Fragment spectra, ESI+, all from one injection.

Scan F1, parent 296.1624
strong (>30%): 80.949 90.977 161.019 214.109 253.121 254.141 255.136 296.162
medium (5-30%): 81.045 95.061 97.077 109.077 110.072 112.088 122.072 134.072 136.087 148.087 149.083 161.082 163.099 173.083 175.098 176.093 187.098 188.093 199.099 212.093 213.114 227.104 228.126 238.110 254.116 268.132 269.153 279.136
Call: Neutral losses: NH3 to 279.136, HCN to 269.153, C2H4 to 268.132, C3H6 to 254.116. By mass alone: 161.082 C7H13O4+, 149.083 C7H9N4+, 110.072 C5H8N3+. It comes off at 651 s.

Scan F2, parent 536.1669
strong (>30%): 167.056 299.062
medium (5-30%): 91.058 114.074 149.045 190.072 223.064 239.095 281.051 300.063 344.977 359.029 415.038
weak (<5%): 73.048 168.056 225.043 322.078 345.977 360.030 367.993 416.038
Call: Likely siloxane background ion. Confidence 0.95. It comes off at 610 s.

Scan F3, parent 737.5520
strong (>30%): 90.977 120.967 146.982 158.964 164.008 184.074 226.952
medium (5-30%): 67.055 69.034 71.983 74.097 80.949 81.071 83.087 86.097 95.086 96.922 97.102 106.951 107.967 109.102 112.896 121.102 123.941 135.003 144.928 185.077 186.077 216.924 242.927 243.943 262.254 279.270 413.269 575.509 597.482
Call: By mass alone: 121.102 C9H13+, 95.086 C7H11+, 86.097 C5H12N+. It comes off at 689 s.

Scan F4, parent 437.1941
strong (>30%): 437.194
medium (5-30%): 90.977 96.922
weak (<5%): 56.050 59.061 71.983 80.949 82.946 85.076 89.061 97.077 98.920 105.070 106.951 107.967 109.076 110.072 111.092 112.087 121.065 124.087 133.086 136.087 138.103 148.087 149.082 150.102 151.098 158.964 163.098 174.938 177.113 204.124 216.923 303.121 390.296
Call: By mass alone: 111.092 C6H11N2+, 110.072 C5H8N3+, 89.061 C4H9O2+. It comes off at 637 s.

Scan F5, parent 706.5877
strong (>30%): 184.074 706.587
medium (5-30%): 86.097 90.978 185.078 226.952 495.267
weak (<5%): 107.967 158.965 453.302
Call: By mass alone: 86.097 C5H12N+. Tentative formulas, best first: C38H81N3O6P+ (49% of fragment height). It comes off at 607 s.

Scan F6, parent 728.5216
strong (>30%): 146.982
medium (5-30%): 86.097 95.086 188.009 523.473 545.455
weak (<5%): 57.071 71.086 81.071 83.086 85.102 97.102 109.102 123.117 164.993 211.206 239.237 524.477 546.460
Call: Fragments: 545.455 C33H62NaO4+, 188.009 C4H8NNaO4P+, 146.982 C2H5NaO4P+, 95.086 C7H11+, 86.097 C5H12N+. C38H76NNaO8P+; most likely C38H76NO8P as [M+Na]+. No structure assigned. Class: Glycerophospholipids. Confidence 0.92. It comes off at 638 s.

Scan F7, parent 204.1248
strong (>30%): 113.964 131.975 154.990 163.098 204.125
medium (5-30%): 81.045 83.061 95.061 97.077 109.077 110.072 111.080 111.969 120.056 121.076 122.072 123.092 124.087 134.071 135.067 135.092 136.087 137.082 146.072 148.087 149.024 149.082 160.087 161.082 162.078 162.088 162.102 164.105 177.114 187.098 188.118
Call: Neutral losses: NH3 to 187.098, HCN to 177.114, C3H6 to 162.078. Tentative composition C10H14N5+. This spectrum alone may not be enough to confirm it. Confidence 0.83. It comes off at 636 s.

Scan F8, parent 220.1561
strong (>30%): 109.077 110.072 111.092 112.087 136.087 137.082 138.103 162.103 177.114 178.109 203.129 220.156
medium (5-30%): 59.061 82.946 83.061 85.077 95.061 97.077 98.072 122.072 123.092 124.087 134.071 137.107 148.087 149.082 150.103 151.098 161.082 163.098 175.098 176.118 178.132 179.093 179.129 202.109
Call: Neutral losses: NH3 to 203.129, C3H6 to 178.109, C2H7N to 175.098, C3H9N to 161.082. Main product ions: 178.109 C8H12N5+, 136.087 C7H10N3+, 112.087 C5H10N3+, 110.072 C5H8N3+. Tentative composition C11H18N5+. Confidence 0.52. It comes off at 667 s.

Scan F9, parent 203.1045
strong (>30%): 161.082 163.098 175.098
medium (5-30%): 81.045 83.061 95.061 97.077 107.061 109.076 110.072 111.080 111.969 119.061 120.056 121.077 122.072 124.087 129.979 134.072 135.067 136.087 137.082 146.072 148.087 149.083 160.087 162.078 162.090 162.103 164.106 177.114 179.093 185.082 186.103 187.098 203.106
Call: By mass alone: 162.103 C9H12N3+, 134.072 C7H8N3+, 122.072 C6H8N3+. It comes off at 636 s.

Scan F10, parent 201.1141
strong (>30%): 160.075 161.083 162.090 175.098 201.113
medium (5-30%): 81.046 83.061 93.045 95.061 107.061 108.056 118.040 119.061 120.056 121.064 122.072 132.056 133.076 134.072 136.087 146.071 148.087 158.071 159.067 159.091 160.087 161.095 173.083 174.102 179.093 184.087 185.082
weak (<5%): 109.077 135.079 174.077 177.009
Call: Neutral losses: C2H4 to 173.083, C3H6 to 159.067. Tentative composition C11H13N4+. This spectrum alone may not be enough to confirm it. Confidence 0.68. It comes off at 678 s.

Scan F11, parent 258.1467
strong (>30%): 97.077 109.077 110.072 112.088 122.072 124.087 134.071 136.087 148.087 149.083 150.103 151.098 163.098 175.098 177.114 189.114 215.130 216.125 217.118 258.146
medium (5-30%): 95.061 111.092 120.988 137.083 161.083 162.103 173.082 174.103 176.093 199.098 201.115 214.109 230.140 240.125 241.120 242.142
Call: Neutral losses: NH3 to 241.120. Tentative composition C12H16N7+. This ion alone may not settle the call. Confidence 0.86. It comes off at 667 s.

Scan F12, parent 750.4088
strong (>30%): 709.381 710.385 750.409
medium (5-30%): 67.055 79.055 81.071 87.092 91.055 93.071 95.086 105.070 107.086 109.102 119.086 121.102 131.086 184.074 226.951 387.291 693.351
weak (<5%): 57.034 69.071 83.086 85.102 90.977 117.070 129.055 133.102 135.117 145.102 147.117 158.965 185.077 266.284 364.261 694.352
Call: By mass alone: 95.086 C7H11+, 93.071 C7H9+, 81.071 C6H9+. It comes off at 668 s.

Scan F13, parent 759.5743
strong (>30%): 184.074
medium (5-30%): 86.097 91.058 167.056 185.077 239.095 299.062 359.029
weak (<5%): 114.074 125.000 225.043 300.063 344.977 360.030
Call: Probably PC 34:2, C42H80NO8P, as [M+H]+. What was isolated is the M+1 isotope of that ion. Confidence 0.81. It comes off at 665 s.

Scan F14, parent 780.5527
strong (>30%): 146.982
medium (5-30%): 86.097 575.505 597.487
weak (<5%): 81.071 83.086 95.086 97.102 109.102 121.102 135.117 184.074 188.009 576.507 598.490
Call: Main product ions: 146.982 C2H5NaO4P+, 95.086 C7H11+, 86.097 C5H12N+. C42H80NNaO8P+; most likely C42H80NO8P as [M+Na]+. No structure assigned. Class: Glycerophospholipids. Confidence 0.84. It comes off at 640 s.

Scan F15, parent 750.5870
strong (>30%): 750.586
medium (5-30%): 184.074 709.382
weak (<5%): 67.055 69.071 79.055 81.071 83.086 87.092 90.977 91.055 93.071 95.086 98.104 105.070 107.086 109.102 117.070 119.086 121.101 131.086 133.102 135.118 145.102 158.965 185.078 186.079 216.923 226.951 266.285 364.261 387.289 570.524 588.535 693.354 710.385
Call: Neutral losses: C6H12O6 to 570.524. By mass alone: 95.086 C7H11+, 93.071 C7H9+, 67.055 C5H7+. It comes off at 683 s.

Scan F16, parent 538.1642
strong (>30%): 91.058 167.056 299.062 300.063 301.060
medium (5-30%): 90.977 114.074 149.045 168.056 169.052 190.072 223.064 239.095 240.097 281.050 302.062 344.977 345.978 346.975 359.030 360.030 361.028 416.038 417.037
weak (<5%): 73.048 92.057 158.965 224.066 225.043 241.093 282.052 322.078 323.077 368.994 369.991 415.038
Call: By mass alone: 168.056 C10H6N3+, 149.045 C5H9O5+. It comes off at 611 s.

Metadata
Organism or sample type: Mus musculus
Instrument: Q Exactive Plus
Treatment: acetamiprid
Strain: Neuro-2a
Material: cells
Project: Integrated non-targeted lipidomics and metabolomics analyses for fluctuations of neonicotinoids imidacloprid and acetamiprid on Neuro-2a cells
